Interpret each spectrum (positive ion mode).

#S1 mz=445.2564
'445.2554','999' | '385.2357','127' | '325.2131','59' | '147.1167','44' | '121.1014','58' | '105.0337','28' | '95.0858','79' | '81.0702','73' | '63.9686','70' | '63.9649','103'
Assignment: Small ions: 147.1167 C11H15+, 95.0858 C7H11+, 81.0702 C6H9+. No formula scored well. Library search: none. Eluted at 5.1 min.

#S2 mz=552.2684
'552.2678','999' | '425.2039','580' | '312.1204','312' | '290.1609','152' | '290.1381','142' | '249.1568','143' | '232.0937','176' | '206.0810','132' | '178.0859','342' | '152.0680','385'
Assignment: No formula scored well. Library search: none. Eluted at 5.2 min.

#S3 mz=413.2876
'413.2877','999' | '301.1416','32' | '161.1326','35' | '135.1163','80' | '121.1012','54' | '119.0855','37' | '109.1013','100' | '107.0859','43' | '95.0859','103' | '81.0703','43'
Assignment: Small ions: 161.1326 C12H17+, 119.0855 C9H11+, 109.1013 C8H13+, 107.0859 C8H11+, 95.0859 C7H11+, 81.0703 C6H9+. No formula scored well. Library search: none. Eluted at 5.0 min.

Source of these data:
Organism: Euphorbiaceae
MS platform: Q-Exactive Plus
Preparation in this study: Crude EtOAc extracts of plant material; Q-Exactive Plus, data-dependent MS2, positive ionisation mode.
Run details: setting: New Caledonia; extract: ethyl acetate; method: Q-Exactive Plus, ddMS2, positive mode; material: plant crude extract
Dataset: New Caledonian Euphorbiaceae part1
